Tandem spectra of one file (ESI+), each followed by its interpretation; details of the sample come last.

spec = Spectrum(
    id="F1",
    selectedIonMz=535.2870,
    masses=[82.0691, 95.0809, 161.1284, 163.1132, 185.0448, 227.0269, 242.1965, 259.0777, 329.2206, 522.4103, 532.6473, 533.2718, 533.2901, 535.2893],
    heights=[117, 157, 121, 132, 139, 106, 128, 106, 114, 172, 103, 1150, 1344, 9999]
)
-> Composition C27H44NaO9+; not identified further. This ion alone may not settle the call. RT = 9.1 min

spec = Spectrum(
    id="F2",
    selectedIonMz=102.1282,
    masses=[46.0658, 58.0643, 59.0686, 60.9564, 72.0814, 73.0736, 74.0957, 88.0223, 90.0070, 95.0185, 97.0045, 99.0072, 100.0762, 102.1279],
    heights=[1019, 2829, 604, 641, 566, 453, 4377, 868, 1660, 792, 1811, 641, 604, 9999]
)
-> Losses from the precursor: C4H8 to 46.0658. Fragments with one fitting formula: 74.0957 C4H12N+, 72.0814 C4H10N+, 58.0643 C3H8N+, 46.0658 C2H8N+. No confident formula. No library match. RT = 9.2 min

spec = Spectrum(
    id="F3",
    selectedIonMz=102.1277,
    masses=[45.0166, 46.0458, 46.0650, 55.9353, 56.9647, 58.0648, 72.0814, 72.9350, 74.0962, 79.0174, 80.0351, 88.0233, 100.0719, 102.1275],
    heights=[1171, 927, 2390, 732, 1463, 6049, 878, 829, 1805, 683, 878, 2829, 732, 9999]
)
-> Losses from the precursor: C2H4 to 74.0962, C4H8 to 46.0650. Fragments: 58.0648 C3H8N+, 46.0650 C2H8N+. Tentatively Triethylamine, CCN(CC)CC (C6H15N, [M+H]+). RT = 9.2 min

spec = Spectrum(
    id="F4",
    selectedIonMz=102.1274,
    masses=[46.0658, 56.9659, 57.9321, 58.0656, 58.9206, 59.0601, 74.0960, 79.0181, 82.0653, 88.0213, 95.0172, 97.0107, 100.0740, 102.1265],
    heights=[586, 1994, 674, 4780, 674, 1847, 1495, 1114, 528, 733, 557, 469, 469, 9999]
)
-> Losses from the precursor: C2H4 to 74.0960, C4H8 to 46.0658. Peaks explained: 74.0960 C4H12N+, 58.0656 C3H8N+, 46.0658 C2H8N+. Tentatively Triethylamine, CCN(CC)CC (C6H15N, [M+H]+). RT = 9.2 min

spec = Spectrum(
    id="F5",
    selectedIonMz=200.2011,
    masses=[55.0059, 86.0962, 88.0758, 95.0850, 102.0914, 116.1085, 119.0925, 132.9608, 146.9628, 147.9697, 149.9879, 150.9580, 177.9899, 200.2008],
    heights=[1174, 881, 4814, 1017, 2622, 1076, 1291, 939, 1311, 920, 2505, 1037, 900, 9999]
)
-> Likely formula C12H25NO ([M+H]+, ion C12H26NO+). RT = 9.2 min

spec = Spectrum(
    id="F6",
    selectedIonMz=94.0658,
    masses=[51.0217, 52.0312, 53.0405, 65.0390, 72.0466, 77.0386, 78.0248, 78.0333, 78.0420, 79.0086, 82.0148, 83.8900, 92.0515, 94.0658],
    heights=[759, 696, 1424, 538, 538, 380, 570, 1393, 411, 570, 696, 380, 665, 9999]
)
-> Losses from the precursor: NH3 to 77.0386. Fragments with one fitting formula: 78.0333 C5H4N+, 77.0386 C6H5+, 65.0390 C5H5+. No confident formula. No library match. RT = 9.3 min

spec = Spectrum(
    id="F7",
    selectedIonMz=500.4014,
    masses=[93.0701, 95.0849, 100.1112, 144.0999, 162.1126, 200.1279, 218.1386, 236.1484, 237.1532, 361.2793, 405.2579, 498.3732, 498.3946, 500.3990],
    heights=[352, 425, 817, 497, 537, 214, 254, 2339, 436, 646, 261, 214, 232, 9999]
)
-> Fragments with one fitting formula: 162.1126 C7H16NO3+, 100.1112 C6H14N+, 95.0849 C7H11+, 93.0701 C7H9+. No confident formula. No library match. RT = 9.3 min

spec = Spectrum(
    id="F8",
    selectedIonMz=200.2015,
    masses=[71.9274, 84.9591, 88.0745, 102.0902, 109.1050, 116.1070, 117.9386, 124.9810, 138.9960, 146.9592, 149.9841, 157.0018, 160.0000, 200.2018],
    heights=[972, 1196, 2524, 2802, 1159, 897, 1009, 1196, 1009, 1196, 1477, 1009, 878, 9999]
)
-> Composition C12H26NO+; not identified further. A better scan would help confirm this. RT = 9.3 min

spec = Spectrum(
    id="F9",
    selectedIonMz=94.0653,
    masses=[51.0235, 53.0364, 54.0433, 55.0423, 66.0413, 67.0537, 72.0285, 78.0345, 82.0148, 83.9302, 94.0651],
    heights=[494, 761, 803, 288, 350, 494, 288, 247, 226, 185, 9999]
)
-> Losses from the precursor: HCN to 67.0537. Composition C6H8N+; not identified further. A better scan would help confirm this. RT = 9.3 min

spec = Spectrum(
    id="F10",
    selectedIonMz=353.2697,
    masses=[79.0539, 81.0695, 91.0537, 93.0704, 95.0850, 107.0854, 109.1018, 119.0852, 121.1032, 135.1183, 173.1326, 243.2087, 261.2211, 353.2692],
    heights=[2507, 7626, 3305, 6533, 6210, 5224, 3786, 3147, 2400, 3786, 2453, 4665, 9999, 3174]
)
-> Tentatively the lipid MG 18:3 (C21H36O4, [M+H]+). (p = 0.55). RT = 9.3 min

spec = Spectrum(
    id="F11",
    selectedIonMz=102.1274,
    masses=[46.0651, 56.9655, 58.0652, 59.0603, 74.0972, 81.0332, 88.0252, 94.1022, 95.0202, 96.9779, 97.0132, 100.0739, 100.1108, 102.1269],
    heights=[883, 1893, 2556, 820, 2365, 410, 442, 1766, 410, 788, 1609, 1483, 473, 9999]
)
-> Losses from the precursor: C2H4 to 74.0972, C4H8 to 46.0651. Fragment formulas: 74.0972 C4H12N+, 58.0652 C3H8N+, 46.0651 C2H8N+. Tentatively Triethylamine, CCN(CC)CC (C6H15N, [M+H]+). RT = 9.4 min

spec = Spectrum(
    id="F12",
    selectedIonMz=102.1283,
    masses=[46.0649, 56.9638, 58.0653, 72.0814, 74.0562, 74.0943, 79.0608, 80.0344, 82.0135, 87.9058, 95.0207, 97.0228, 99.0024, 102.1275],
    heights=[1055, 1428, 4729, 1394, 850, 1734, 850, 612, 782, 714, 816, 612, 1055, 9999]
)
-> Losses from the precursor: C4H8 to 46.0649. Fragments with one fitting formula: 72.0814 C4H10N+, 58.0653 C3H8N+, 46.0649 C2H8N+. No confident formula. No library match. RT = 9.4 min

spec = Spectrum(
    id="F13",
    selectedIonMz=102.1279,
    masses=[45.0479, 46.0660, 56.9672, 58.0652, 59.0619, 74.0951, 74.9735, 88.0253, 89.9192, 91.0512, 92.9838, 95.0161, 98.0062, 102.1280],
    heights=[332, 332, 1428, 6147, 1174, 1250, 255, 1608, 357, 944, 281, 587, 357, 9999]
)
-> Fragments: 58.0652 C3H8N+, 46.0660 C2H8N+. Tentatively Triethylamine, CCN(CC)CC (C6H15N, [M+H]+). RT = 9.4 min

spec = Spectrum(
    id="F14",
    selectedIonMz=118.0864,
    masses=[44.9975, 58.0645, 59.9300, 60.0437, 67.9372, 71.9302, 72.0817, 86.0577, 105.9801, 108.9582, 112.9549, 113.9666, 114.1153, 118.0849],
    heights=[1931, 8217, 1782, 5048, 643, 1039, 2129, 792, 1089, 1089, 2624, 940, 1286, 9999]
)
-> Losses from the precursor: CH2O2 to 72.0817, C2H4O2 to 58.0645. Fragment formulas: 72.0817 C4H10N+, 60.0437 C2H6NO+, 58.0645 C3H8N+, 44.9975 CHO2+. Ion formula probably C5H12NO2+. (p = 0.87). RT = 9.5 min

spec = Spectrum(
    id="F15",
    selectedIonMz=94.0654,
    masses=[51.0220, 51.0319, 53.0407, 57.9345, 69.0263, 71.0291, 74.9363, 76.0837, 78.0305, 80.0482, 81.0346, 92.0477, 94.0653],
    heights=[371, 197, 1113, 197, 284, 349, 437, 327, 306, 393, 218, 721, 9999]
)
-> Composition C6H8N+; not identified further. A better scan would help confirm this. RT = 9.5 min

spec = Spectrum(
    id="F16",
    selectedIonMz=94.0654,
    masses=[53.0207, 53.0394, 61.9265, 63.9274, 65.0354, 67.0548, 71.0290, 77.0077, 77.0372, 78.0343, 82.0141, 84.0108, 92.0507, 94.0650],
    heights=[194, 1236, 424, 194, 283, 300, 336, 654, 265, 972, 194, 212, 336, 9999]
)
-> Losses from the precursor: HCN to 67.0548. Composition C6H8N+; not identified further. A better scan would help confirm this. RT = 9.5 min

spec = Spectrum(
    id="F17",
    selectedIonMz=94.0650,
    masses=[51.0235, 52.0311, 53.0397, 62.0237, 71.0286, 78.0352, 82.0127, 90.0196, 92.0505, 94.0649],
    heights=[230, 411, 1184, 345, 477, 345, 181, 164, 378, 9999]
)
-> Composition C6H8N+; not identified further. A better scan would help confirm this. RT = 9.5 min

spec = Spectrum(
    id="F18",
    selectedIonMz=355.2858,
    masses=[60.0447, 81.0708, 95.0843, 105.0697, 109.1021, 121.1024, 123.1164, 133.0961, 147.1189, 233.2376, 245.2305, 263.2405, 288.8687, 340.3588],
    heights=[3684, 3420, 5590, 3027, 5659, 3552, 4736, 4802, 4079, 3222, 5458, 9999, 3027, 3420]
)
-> Composition C21H39O4+; not identified further. A better scan would help confirm this. Some main peaks are unassigned, so the spectrum may be mixed. RT = 9.5 min

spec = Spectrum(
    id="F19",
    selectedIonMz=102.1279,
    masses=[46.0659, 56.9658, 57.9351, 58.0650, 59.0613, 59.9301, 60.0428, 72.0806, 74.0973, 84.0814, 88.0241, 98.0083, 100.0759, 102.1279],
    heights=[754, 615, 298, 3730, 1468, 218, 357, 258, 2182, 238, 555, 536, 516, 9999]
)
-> Losses from the precursor: C2H4 to 74.0973, C4H8 to 46.0659. Tentatively Triethylamine, CCN(CC)CC (C6H15N, [M+H]+). Class: Organonitrogen compounds. A better scan would help confirm this. (p = 0.61). RT = 9.6 min.
Chance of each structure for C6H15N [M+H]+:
- 61% Triethylamine, CCN(CC)CC
- 39% other

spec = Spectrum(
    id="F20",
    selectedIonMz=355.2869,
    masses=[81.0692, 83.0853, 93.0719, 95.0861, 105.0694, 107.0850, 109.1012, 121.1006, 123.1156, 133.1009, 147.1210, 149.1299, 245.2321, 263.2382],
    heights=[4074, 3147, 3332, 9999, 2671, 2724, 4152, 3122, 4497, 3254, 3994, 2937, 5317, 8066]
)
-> Fragments with one fitting formula: 133.1009 C10H13+, 121.1006 C9H13+, 109.1012 C8H13+, 107.0850 C8H11+, 105.0694 C8H9+, 95.0861 C7H11+, 83.0853 C6H11+, 81.0692 C6H9+. No confident formula. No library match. RT = 9.6 min

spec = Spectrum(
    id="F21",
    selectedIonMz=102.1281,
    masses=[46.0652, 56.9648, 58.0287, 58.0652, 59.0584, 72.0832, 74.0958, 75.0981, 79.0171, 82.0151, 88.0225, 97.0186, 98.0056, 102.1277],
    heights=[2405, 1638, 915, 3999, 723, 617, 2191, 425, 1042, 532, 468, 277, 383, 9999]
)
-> Losses from the precursor: C2H4 to 74.0958, C4H8 to 46.0652. Assigned ions: 74.0958 C4H12N+, 58.0652 C3H8N+, 46.0652 C2H8N+. Tentatively Triethylamine, CCN(CC)CC (C6H15N, [M+H]+). Class: Organonitrogen compounds. (p = 0.64). RT = 9.6 min.
Chance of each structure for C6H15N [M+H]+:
- 64% Triethylamine, CCN(CC)CC
- 36% other

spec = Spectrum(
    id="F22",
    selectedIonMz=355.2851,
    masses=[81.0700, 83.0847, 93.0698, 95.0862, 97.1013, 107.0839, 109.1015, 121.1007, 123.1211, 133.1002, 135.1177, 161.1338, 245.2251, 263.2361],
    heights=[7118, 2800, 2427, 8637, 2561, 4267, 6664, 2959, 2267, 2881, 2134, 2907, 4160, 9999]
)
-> Main product ions: 263.2361 C18H31O+, 109.1015 C8H13+, 95.0862 C7H11+, 81.0700 C6H9+. Likely formula C21H38O4 ([M+H]+, ion C21H39O4+). (p = 0.94). RT = 9.6 min

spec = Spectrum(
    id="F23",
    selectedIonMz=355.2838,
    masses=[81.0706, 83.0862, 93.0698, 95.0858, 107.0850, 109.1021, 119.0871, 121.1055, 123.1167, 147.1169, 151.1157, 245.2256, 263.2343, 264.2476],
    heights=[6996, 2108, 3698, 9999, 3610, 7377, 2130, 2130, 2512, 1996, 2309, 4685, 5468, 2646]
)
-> Peaks explained: 109.1021 C8H13+, 95.0858 C7H11+, 81.0706 C6H9+. Likely formula C21H38O4 ([M+H]+, ion C21H39O4+). (p = 0.91). RT = 9.6 min

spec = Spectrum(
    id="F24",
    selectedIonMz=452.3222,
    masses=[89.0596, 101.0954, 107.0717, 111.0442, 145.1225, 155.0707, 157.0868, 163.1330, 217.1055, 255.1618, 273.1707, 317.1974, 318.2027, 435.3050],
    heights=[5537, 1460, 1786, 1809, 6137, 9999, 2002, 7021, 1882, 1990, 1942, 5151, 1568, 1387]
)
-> Fragment formulas: 163.1330 C8H19O3+, 155.0707 C8H11O3+, 145.1225 C8H17O2+, 89.0596 C4H9O2+. Tentatively Bis[2-(2-butoxyethoxy)ethyl] hexandioate, CCCCOCCOCCOC(=O)CCCCC(=O)OCCOCCOCCCC (C22H42O8, [M+NH4]+). (p = 0.55). RT = 9.7 min.
Chance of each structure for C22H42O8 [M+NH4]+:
- 55% Bis[2-(2-butoxyethoxy)ethyl] hexandioate, CCCCOCCOCCOC(=O)CCCCC(=O)OCCOCCOCCCC
- 3% bis[2-(2-butoxyethoxy)ethyl] 2-propylpropanedioate, CCCCOCCOCCOC(=O)C(CCC)C(=O)OCCOCCOCCCC
- 42% other

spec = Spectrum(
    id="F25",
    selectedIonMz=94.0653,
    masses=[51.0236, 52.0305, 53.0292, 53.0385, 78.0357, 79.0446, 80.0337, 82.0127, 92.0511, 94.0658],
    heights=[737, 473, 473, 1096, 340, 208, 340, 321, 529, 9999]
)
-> Composition C6H8N+; not identified further. A better scan would help confirm this. (p = 0.94). RT = 9.7 min

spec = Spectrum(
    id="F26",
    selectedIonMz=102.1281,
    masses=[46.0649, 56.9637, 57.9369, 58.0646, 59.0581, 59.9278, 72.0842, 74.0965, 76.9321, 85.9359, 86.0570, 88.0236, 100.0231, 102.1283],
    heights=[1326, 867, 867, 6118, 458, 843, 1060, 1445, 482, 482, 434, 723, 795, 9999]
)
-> Losses from the precursor: C2H4 to 74.0965, C4H8 to 46.0649. Peaks explained: 74.0965 C4H12N+, 58.0646 C3H8N+, 46.0649 C2H8N+. Tentatively Triethylamine, CCN(CC)CC (C6H15N, [M+H]+). Class: Organonitrogen compounds. (p = 0.63). RT = 9.8 min.
Chance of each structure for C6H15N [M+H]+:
- 63% Triethylamine, CCN(CC)CC
- 37% other

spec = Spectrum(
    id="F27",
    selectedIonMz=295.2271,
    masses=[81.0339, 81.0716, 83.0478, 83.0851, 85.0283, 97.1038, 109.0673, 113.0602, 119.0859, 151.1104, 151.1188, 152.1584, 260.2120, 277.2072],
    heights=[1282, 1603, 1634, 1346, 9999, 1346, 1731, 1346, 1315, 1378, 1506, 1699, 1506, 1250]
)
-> Peaks explained: 113.0602 C6H9O2+, 85.0283 C4H5O2+, 83.0851 C6H11+. Ion formula probably C18H31O3+. (p = 0.89). RT = 9.8 min

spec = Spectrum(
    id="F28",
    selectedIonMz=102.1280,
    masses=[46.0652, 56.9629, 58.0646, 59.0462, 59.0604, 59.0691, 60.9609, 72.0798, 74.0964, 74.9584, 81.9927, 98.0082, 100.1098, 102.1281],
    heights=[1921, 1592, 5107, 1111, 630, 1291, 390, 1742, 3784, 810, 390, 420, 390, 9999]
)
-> Losses from the precursor: C2H4 to 74.0964, C4H8 to 46.0652. Tentatively Triethylamine, CCN(CC)CC (C6H15N, [M+H]+). A better scan would help confirm this. (p = 0.61). RT = 9.8 min.
Chance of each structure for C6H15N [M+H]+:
- 61% Triethylamine, CCN(CC)CC
- 39% other

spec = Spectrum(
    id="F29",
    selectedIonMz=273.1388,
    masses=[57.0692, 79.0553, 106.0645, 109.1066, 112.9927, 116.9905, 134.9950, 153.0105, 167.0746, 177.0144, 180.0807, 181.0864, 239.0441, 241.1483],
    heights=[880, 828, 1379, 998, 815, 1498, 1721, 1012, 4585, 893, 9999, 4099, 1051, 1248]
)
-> Ion formula probably C19H17N2+. A better scan would help confirm this. Some main peaks are unassigned, so the spectrum may be mixed. RT = 9.8 min

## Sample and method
Sample origin: Dictyotales
Instrument: UHPLC-ESI-MS qTof
Preparation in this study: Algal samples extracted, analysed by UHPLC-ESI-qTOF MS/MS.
Study design: Metabolomic profiles of a worldwide collection of brown algae of the order Dictyotales were acquired to link chemistry to phylogeny and environment. Runs are individual algal specimens plus methanol blanks.
Title: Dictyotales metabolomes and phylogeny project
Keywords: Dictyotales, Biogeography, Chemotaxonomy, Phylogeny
